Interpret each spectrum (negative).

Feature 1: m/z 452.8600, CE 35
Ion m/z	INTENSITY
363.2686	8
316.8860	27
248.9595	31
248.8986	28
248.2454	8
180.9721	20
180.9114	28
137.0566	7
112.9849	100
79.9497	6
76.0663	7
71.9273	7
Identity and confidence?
Likely inorganic or metal-containing ion. (p = 0.80) The spectrum may be mixed. tR 86 s.

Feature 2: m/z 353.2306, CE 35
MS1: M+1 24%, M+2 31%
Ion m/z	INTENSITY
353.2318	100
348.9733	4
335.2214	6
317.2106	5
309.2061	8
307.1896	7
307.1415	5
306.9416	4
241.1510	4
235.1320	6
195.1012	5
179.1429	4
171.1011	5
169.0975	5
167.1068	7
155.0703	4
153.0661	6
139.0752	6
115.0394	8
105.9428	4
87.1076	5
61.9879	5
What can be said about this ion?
Best ion formula, uncertain: C20H33O5-. A better scan would help confirm this. (p = 0.85). tR 103 s.
Fragment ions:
- 353.2318 = C20H33O5- precursor
- 335.2214 = C20H31O4- (loss of H2O)
- 317.2106 = C20H29O3- (loss of 2 H2O)
- 309.2061 = C18H29O4- (loss of C2H4O)
- 307.1896 = C18H27O4- (loss of C2H6O)
- 235.1320 = C14H19O3- (loss of C6H14O2)
- 195.1012 = C11H15O3- (loss of C9H18O2)
- 179.1429 = C12H19O- (loss of C8H14O4)
- 171.1011 = C9H15O3- (loss of C11H18O2)
- 167.1068 = C10H15O2- (loss of C10H18O3)
- 155.0703 = C8H11O3- (loss of C12H22O2)
- 139.0752 = C8H11O2-
- 115.0394 = C5H7O3-

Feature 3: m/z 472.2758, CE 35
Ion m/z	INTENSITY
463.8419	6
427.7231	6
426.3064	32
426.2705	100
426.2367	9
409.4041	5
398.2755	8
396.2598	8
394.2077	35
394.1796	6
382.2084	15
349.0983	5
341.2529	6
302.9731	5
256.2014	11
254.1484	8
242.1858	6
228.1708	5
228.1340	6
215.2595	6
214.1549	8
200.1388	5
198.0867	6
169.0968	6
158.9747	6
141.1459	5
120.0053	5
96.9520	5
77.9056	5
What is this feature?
Best ion formula, uncertain: C21H38N5O7-. A better scan would help confirm this. (p = 0.89) The spectrum may be mixed. tR 107 s.
Fragment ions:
- 426.2705 = C20H36N5O5- (loss of CH2O2)
- 426.2367 = C19H32N5O6- (loss of C2H6O)
- 398.2755 = C19H36N5O4- (loss of C2H2O3)
- 396.2598 = C19H34N5O4- (loss of C2H4O3)
- 394.2077 = C18H28N5O5- (loss of C3H10O2)
- 382.2084 = C17H28N5O5- (loss of C4H10O2)
- 341.2529 = C17H33N4O3- (loss of C4H5NO4)
- 256.2014 = C13H26N3O2-
- 242.1858 = C12H24N3O2-
- 228.1708 = C11H22N3O2-
- 228.1340 = C10H18N3O3-
- 214.1549 = C10H20N3O2-
- 200.1388 = C9H18N3O2-
- 198.0867 = C8H12N3O3-
- 169.0968 = C8H13N2O2-

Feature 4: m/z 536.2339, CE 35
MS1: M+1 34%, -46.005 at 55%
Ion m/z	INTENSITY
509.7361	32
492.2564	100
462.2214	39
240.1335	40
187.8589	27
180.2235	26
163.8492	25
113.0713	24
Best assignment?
Ion formula C24H34N5O9-; adduct and structure open. A better scan would help confirm this. Some main peaks are unassigned, so the spectrum may be mixed. tR 102 s.

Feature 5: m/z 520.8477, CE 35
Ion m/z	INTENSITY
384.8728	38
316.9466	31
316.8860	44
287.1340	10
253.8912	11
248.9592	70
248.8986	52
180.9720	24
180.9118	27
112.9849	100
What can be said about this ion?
Likely inorganic or metal-containing ion. (p = 0.80) The spectrum may be mixed. tR 85 s.

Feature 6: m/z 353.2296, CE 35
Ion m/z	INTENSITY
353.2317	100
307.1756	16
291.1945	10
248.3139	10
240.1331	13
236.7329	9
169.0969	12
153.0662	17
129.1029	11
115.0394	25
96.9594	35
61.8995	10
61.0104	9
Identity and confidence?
Ion formula C20H33O5-; adduct and structure open. A better scan would help confirm this. The spectrum may be mixed. tR 106 s.

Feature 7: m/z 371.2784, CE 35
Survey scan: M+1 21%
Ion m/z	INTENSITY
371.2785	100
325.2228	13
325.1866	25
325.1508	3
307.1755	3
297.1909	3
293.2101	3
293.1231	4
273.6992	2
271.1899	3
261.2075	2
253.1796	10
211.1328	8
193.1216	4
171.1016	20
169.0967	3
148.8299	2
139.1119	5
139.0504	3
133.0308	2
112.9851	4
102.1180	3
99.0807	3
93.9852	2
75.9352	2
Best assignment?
C21H39O5-; most likely C21H40O5 as [M-H]-. No structure assigned. tR 108 s.

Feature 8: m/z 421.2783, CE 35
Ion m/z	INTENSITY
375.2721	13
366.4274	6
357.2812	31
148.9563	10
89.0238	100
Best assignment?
Candidate ion formulas, none certain: C25H41O3S- (77% of fragment height). The spectrum may be mixed. tR 87 s.

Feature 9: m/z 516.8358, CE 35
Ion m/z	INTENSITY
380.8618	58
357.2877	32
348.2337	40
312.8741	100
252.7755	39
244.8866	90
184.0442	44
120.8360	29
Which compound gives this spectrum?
Likely inorganic or metal-containing ion. (p = 0.65) The spectrum may be mixed. tR 84 s.

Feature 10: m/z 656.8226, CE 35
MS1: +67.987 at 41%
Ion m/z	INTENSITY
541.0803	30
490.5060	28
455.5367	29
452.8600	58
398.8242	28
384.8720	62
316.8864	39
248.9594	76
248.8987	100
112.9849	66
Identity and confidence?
Likely inorganic or metal-containing ion. (p = 0.80). tR 83 s.

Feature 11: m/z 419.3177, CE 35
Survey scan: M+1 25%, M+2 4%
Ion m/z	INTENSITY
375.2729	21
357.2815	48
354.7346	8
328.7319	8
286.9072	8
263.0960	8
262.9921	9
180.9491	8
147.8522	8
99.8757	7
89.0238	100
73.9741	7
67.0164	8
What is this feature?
Candidate ion formulas, none certain: C26H43O4- (34% of fragment height). tR 89 s.

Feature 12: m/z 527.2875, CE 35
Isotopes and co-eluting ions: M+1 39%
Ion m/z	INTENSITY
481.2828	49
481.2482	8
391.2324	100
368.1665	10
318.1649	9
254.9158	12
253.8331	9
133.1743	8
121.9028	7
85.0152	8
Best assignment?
Candidate ion formulas, none certain: C26H44N2O7P- (71% of fragment height). Neutral losses: CH2O2 to 481.2828. tR 90 s.

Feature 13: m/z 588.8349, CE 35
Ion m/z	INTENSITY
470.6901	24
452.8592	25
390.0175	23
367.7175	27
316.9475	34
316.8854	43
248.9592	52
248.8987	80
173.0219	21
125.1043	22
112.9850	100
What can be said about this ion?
Likely inorganic or metal-containing ion. (p = 0.80) The spectrum may be mixed. tR 86 s.

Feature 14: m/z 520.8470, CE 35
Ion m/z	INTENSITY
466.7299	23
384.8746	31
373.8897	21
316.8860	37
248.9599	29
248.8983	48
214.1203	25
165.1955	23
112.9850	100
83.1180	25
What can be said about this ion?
Likely inorganic or metal-containing ion. (p = 0.80) The spectrum may be mixed. tR 88 s.

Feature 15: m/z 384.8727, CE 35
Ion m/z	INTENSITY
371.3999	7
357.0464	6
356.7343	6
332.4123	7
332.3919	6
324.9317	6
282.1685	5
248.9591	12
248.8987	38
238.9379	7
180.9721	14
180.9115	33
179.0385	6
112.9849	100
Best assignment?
Likely inorganic or metal-containing ion. (p = 0.80) The spectrum may be mixed. tR 85 s.

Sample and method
Species: Homo sapiens
Mass spectrometer: Obitrap ID-X Tribrid
Time: 2-10 days (fresh, pre-placement)
Clinical group: deceased body donor
Decomposition stage: Fresh
Method: HILIC, negative ESI, metabolomics
Material: tibial bone
Dataset: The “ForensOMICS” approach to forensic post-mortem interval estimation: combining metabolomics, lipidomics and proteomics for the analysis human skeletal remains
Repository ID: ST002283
